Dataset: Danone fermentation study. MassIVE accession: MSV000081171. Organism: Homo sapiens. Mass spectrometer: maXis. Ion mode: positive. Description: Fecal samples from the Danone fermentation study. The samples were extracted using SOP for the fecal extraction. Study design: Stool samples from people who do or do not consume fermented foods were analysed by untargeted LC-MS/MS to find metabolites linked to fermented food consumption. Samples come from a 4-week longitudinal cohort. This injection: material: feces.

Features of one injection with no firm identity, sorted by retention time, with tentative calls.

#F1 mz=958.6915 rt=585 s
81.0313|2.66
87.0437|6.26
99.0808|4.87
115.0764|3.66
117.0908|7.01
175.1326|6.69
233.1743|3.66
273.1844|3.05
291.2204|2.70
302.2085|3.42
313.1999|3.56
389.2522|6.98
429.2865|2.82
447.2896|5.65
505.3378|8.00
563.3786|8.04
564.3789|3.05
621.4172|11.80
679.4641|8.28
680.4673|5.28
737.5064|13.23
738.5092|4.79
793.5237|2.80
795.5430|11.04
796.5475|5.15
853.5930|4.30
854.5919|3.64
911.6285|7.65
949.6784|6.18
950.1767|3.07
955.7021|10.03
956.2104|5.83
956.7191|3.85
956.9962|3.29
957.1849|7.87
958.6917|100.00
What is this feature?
Small ions: 115.0764 C6H11O2+, 99.0808 C6H11O+, 87.0437 C4H7O2+. No confident formula. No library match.

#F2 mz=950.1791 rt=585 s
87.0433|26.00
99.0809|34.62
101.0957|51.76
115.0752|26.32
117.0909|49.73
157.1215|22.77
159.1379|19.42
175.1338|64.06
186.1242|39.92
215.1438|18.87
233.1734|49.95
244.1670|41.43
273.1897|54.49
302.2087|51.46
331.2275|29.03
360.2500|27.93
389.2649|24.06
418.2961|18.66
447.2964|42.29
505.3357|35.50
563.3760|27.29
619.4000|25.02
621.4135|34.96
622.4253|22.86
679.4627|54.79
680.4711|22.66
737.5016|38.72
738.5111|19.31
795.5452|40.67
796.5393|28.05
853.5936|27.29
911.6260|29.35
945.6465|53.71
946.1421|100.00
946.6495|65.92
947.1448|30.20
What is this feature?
Small ions: 99.0809 C6H11O+, 87.0433 C4H7O2+. No confident formula. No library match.

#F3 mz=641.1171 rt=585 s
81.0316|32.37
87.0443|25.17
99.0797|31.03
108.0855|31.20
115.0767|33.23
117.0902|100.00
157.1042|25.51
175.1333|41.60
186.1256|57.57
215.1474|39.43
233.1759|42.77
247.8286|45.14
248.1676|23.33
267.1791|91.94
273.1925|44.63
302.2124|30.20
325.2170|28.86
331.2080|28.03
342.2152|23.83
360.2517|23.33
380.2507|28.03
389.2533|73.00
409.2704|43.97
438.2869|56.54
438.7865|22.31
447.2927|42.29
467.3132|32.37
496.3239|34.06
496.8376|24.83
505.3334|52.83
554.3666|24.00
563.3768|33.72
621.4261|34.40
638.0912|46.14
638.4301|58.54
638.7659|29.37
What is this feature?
Tentative composition C30H25O16+. This scan alone may not settle the call. Some main peaks are unassigned, so the spectrum may be mixed.

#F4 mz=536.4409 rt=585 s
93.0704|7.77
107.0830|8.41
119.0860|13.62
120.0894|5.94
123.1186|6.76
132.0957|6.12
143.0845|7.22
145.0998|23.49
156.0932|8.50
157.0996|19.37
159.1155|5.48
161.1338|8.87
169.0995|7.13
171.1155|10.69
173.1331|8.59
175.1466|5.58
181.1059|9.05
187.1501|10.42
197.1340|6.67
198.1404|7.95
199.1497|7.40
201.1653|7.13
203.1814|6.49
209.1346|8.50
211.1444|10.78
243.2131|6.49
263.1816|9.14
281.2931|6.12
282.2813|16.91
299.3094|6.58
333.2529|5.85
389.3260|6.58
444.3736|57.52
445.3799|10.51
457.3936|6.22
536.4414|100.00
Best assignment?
Small ions: 173.1331 C13H17+, 119.0860 C9H11+, 93.0704 C7H9+. No confident formula. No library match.

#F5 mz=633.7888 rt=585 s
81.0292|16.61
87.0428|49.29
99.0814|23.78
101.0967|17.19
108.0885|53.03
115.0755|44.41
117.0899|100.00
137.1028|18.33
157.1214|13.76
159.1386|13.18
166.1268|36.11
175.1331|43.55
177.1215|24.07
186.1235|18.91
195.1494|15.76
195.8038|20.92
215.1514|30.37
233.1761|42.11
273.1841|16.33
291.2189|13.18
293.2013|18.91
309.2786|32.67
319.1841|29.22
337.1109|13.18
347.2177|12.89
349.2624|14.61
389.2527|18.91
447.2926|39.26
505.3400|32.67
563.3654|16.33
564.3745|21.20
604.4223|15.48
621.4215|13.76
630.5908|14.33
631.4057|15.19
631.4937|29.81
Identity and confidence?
Small ions: 159.1386 C9H19O2+, 101.0967 C6H13O+, 99.0814 C6H11O+. No confident formula. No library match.

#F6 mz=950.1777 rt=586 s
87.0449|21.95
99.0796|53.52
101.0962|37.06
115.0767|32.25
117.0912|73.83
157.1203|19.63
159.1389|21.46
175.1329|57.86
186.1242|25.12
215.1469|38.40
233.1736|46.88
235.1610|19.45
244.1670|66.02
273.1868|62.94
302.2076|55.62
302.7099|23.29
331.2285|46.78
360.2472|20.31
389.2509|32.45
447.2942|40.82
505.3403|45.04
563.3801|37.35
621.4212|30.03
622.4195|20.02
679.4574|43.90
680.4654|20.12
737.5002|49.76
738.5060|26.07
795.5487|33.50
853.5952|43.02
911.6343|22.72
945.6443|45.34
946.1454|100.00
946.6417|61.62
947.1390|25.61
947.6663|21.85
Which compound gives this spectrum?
Small ions: 159.1389 C9H19O2+, 87.0449 C4H7O2+. No confident formula. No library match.

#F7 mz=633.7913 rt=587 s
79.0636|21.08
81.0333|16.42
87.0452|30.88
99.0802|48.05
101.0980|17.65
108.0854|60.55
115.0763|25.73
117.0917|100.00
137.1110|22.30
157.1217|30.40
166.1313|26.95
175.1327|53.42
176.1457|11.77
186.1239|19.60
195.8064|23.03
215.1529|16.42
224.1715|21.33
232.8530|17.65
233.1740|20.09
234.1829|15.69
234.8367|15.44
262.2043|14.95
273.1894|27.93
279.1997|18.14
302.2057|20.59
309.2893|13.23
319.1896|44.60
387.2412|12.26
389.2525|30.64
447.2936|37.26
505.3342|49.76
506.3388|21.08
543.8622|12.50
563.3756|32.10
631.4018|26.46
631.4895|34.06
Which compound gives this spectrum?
Small ions: 117.0917 C6H13O2+, 115.0763 C6H11O2+. No confident formula. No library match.

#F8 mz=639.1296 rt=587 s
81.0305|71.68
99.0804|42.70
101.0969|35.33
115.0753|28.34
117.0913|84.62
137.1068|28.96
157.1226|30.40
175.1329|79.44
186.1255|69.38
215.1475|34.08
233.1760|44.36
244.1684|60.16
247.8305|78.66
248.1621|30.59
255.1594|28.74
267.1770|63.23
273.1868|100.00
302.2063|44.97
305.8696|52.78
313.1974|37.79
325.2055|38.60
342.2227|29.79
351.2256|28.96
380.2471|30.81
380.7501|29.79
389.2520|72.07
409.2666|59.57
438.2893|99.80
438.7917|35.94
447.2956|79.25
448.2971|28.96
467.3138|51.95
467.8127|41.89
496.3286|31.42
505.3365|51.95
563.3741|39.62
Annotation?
Small ions: 157.1226 C9H17O2+, 137.1068 C8H13N2+, 117.0913 C6H13O2+, 101.0969 C6H13O+. No confident formula. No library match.

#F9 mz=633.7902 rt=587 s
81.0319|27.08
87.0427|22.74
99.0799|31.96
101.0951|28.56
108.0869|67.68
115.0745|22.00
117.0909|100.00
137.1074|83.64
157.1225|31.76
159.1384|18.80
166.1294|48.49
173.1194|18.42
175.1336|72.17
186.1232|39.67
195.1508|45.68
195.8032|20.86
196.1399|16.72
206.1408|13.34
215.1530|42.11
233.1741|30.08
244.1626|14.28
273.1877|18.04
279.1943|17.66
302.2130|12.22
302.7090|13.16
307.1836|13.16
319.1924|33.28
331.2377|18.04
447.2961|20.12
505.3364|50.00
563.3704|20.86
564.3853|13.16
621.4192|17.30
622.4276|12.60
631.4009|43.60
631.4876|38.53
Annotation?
Small ions: 159.1384 C9H19O2+, 137.1074 C8H13N2+. No confident formula. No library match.

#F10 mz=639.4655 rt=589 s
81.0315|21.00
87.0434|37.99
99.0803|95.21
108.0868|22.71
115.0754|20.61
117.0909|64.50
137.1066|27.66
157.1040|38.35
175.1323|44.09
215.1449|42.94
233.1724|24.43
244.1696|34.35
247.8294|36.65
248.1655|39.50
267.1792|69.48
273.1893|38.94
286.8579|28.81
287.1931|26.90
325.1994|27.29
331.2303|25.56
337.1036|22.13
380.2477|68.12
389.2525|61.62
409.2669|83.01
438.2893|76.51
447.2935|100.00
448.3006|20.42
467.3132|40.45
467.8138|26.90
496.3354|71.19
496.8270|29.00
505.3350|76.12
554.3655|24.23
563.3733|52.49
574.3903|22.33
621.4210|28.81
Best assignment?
Small ions: 137.1066 C8H13N2+, 87.0434 C4H7O2+. No confident formula. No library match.

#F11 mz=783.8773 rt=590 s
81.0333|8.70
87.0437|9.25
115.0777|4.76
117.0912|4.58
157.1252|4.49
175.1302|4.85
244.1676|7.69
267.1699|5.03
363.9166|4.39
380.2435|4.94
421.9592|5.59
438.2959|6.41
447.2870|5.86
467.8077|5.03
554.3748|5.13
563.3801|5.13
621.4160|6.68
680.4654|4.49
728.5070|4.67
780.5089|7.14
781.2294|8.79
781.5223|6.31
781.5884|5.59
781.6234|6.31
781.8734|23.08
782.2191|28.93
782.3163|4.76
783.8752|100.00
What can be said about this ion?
Small ions: 117.0912 C6H13O2+, 87.0437 C4H7O2+. No confident formula. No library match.

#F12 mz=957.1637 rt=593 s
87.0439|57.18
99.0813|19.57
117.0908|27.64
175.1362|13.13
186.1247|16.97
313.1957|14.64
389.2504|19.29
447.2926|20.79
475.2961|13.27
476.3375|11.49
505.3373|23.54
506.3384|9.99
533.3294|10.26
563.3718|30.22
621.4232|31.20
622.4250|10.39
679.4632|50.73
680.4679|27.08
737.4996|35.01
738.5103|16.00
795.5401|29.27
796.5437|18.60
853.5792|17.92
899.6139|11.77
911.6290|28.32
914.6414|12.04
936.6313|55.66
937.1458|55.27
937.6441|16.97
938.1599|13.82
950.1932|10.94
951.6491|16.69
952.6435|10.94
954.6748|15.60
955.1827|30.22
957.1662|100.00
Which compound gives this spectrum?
Small ions: 99.0813 C6H11O+, 87.0439 C4H7O2+. No confident formula. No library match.

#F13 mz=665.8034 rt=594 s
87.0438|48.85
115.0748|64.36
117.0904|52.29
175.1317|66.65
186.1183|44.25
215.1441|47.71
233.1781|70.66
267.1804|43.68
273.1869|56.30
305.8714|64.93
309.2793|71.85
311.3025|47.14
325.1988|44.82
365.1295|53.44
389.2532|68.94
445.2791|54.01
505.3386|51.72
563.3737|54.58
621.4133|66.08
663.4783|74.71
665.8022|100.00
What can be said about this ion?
Reads as inorganic or metal-containing ion. This scan alone may not settle the call. Estimated probability 0.74.

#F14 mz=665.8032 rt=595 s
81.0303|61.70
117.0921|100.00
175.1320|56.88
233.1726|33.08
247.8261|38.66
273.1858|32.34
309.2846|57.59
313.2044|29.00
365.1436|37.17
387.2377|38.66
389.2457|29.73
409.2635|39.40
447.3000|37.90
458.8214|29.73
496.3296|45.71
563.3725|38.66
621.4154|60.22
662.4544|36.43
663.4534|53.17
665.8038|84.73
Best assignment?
Reads as inorganic or metal-containing ion. This scan alone may not settle the call. Estimated probability 0.78.

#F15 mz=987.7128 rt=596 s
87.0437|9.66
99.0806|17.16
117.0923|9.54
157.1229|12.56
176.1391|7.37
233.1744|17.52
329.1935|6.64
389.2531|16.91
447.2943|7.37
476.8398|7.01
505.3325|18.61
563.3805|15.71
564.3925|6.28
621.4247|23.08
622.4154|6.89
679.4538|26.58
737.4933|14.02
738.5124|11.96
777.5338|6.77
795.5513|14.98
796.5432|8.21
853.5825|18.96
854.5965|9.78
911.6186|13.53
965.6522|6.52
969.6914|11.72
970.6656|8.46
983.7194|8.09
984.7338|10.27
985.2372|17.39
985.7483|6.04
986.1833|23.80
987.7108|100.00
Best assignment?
Small ions: 157.1229 C9H17O2+, 87.0437 C4H7O2+. No confident formula. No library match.

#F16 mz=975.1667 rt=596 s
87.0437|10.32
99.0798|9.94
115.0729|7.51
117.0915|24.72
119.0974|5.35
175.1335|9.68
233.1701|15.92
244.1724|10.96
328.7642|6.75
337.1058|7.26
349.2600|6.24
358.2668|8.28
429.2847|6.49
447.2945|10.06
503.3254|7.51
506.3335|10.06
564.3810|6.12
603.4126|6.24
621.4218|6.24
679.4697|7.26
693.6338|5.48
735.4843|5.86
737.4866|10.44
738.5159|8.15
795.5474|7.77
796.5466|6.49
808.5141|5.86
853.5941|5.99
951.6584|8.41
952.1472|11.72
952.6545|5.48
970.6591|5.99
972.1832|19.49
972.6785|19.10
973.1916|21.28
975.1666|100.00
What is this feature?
Small ions: 117.0915 C6H13O2+, 87.0437 C4H7O2+. No confident formula. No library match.
